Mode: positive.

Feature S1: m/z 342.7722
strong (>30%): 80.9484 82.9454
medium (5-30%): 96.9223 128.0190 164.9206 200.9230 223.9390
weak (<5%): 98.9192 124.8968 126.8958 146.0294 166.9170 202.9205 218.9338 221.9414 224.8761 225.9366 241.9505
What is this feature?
Likely inorganic or metal-containing ion. (p = 0.80). RT = 0.6 min

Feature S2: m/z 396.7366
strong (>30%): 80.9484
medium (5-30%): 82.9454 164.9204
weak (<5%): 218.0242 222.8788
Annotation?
Likely inorganic or metal-containing ion. (p = 0.80). RT = 0.7 min

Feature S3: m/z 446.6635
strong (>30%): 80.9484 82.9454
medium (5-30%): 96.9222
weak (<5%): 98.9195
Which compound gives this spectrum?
Likely inorganic or metal-containing ion. (p = 0.80). RT = 0.7 min

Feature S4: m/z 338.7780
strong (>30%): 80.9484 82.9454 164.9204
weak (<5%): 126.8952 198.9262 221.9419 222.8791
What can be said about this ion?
Likely inorganic or metal-containing ion. (p = 0.80). RT = 0.7 min

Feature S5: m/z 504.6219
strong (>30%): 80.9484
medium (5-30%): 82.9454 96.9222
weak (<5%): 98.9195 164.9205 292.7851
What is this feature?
Likely inorganic or metal-containing ion. (p = 0.80). RT = 0.7 min

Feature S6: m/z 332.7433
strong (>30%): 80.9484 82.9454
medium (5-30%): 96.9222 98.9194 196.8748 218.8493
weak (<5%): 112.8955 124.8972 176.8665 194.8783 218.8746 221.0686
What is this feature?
Likely inorganic or metal-containing ion. (p = 0.80). RT = 0.7 min

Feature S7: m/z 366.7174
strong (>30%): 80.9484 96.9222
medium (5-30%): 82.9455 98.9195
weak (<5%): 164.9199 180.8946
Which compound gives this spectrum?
Likely inorganic or metal-containing ion. (p = 0.80). RT = 0.7 min

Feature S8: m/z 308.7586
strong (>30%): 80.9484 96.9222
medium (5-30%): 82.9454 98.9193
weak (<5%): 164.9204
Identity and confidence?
Likely inorganic or metal-containing ion. (p = 0.80). RT = 0.7 min

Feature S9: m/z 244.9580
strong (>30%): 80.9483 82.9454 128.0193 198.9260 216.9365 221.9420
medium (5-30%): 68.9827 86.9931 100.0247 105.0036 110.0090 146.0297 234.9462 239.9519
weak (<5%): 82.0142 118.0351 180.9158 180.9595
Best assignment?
Likely inorganic or metal-containing ion. (p = 0.80). RT = 0.7 min

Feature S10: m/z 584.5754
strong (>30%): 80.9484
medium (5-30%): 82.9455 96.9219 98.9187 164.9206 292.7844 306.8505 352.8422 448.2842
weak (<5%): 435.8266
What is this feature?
Likely inorganic or metal-containing ion. (p = 0.80). RT = 0.7 min

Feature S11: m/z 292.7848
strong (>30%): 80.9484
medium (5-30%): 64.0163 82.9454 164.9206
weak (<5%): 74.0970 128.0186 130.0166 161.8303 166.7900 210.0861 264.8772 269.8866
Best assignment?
Likely inorganic or metal-containing ion. (p = 0.80). RT = 0.7 min

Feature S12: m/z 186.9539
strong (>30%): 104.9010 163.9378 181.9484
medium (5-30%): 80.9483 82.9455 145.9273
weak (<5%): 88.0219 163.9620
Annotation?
Likely inorganic or metal-containing ion. (p = 0.80). RT = 0.7 min

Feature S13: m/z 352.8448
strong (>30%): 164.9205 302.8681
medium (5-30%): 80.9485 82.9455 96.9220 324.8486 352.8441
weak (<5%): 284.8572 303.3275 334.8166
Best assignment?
Likely inorganic or metal-containing ion. (p = 0.80). RT = 0.7 min

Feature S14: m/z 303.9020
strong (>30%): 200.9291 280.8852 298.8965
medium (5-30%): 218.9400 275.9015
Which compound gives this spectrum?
Likely inorganic or metal-containing ion. (p = 0.80). RT = 0.8 min

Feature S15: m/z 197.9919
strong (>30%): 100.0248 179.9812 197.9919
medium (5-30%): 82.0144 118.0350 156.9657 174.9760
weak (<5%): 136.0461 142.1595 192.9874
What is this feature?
Neutral losses: H2O to 179.9812, SO3 to 118.0350. No confident formula. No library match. RT = 0.8 min

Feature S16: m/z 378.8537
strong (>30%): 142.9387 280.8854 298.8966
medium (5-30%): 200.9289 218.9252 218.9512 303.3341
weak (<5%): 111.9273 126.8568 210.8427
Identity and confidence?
Likely inorganic or metal-containing ion. (p = 0.80). RT = 0.8 min

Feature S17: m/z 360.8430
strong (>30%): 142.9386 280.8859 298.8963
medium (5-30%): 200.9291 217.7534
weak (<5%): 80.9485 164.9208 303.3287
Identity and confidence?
Likely inorganic or metal-containing ion. (p = 0.80). RT = 0.8 min

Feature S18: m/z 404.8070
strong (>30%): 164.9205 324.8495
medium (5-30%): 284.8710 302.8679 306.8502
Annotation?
Likely inorganic or metal-containing ion. (p = 0.80). RT = 0.8 min

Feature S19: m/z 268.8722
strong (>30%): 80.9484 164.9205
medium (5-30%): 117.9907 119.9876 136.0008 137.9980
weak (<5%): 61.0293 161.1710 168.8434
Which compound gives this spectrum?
Likely inorganic or metal-containing ion. This scan alone may not settle the call. (p = 0.78). RT = 0.8 min

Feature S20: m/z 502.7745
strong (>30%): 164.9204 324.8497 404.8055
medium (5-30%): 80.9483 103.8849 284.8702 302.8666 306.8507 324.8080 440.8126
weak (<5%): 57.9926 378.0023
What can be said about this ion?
Likely inorganic or metal-containing ion. (p = 0.80). RT = 0.8 min

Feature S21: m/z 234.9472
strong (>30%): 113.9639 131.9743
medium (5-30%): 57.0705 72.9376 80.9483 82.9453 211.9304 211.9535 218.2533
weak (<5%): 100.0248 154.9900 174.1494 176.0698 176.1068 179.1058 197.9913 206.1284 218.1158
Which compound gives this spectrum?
Likely inorganic or metal-containing ion. (p = 0.80). RT = 0.8 min

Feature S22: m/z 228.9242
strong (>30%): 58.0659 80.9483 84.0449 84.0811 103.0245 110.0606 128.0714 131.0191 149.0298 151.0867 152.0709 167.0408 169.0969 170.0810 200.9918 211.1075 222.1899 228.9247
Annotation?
Likely inorganic or metal-containing ion. This scan alone may not settle the call. (p = 0.78). RT = 0.8 min

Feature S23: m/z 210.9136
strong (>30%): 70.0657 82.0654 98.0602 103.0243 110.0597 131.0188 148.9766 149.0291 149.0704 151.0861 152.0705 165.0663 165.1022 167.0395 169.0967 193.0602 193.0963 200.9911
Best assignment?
No confident formula. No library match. RT = 0.8 min

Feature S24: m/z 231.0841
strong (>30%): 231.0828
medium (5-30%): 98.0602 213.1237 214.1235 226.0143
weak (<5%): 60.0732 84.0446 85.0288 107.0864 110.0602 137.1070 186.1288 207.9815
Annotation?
Low-mass fragments fit 110.0602 C6H8NO+, 98.0602 C5H8NO+, 84.0446 C4H6NO+. Often a marker: 84.0446 (glutamate or glutamine fragment); isomers are possible. No confident formula. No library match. RT = 0.8 min

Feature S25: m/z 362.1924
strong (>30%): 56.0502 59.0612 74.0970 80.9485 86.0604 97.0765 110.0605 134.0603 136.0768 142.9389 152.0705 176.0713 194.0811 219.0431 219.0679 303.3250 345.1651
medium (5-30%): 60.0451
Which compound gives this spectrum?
Low-mass fragments fit 110.0605 C6H8NO+, 97.0765 C5H9N2+, 86.0604 C4H8NO+, 74.0970 C4H12N+. No confident formula. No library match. RT = 0.8 min

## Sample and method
Source given for the study: environmental samples
Acquired on: Q Exactive
Study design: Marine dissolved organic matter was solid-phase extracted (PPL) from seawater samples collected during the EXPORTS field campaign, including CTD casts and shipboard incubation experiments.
Time: start (T0)
Method: LC-MS/MS positive mode, Q Exactive
Depth: 95m
Material: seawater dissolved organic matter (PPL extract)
Setting: shipboard incubation experiment
Project: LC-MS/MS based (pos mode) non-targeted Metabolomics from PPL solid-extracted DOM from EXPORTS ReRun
Keywords: dom, EXPORTS, Marine Metabolomics
